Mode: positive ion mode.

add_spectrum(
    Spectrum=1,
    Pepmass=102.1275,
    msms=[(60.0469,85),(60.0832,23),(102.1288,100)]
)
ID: Ion formula probably C6H16N+. RT 5.5 min.

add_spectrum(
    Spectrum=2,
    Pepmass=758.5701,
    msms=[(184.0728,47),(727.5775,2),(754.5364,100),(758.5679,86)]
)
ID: Ion formula C42H81NO8P+; adduct and structure open. RT 5.6 min.

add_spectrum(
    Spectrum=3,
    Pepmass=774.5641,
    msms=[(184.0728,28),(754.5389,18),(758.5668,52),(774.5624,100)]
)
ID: Ion formula probably C42H81NO9P+. RT 5.6 min.

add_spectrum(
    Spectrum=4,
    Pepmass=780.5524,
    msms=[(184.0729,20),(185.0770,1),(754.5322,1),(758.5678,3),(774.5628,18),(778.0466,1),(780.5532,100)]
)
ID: Ion formula C42H80NNaO8P+; adduct and structure open. Another ion of the same compound would help confirm this. RT 5.6 min.

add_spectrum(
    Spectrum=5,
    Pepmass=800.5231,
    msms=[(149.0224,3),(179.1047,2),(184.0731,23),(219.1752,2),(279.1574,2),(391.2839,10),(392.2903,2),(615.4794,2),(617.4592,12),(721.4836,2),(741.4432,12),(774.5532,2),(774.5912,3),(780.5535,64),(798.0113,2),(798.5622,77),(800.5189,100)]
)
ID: Ion formula probably C44H76NNaO8P+. This scan alone may not settle the call. RT 5.6 min.

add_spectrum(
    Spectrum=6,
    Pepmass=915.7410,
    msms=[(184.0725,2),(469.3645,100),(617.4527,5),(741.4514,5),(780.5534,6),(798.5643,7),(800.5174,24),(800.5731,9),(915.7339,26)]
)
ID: Ion formula probably C58H100NaO6+. RT 5.6 min.
Annotated peaks: 915.7339 C58H100NaO6+ (precursor); 617.4527 C39H62NaO4+

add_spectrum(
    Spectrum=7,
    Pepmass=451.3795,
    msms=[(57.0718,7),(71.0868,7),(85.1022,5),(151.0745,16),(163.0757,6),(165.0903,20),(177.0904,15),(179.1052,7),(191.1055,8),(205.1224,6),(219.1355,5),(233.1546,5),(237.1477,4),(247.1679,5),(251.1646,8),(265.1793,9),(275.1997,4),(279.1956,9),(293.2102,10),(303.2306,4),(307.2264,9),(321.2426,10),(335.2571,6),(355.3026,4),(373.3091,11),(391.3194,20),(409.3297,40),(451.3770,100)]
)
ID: Formula candidates: C28H51O4+, score 0.76. If C28H51O4+: fragments: 409.3297 C25H45O4+, 391.3194 C25H43O3+, 373.3091 C25H41O2+, 335.2571 C21H35O3+, 321.2426 C20H33O3+, 307.2264 C19H31O3+, 293.2102 C18H29O3+, 279.1956 C17H27O3+, 265.1793 C16H25O3+, 251.1646 C15H23O3+, 247.1679 C16H23O2+, 237.1477 C14H21O3+, 233.1546 C15H21O2+, 205.1224 C13H17O2+, 191.1055 C12H15O2+, 177.0904 C11H13O2+, 165.0903 C10H13O2+, 163.0757 C10H11O2+, 151.0745 C9H11O2+, 85.1022 C6H13+. RT 5.6 min.

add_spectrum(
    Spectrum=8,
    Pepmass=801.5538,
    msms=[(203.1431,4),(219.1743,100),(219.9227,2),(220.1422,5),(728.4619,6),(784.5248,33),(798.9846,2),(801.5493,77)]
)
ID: Tentatively Irganox 3114, CC(C)(C)c1cc(Cn2c(=O)n(Cc3cc(C(C)(C)C)c(O)c(C(C)(C)C)c3)c(=O)n(Cc3cc(C(C)(C)C)c(O)c(C(C)(C)C)c3)c2=O)cc(C(C)(C)C)c1O (C48H69N3O6, [M+NH4]+). RT 5.6 min.
Candidates for C48H69N3O6 [M+NH4]+, with the chance of each: 0.66 Irganox 3114, CC(C)(C)c1cc(Cn2c(=O)n(Cc3cc(C(C)(C)C)c(O)c(C(C)(C)C)c3)c(=O)n(Cc3cc(C(C)(C)C)c(O)c(C(C)(C)C)c3)c2=O)cc(C(C)(C)C)c1O; 0.34 not listed
Annotated peaks: 801.5493 C48H73N4O6+ (precursor); 784.5248 C48H70N3O6+ loss of NH3; 728.4619 C44H62N3O6+ loss of C4H11N; 219.1743 C15H23O+

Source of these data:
Source: Mus musculus
Study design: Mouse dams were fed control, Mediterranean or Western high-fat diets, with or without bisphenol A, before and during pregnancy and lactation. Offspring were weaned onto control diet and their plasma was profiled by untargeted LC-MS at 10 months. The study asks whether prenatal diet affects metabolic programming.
Sample: time: 10 months; treatment: maternal control diet, no BPA; material: plasma
Dataset: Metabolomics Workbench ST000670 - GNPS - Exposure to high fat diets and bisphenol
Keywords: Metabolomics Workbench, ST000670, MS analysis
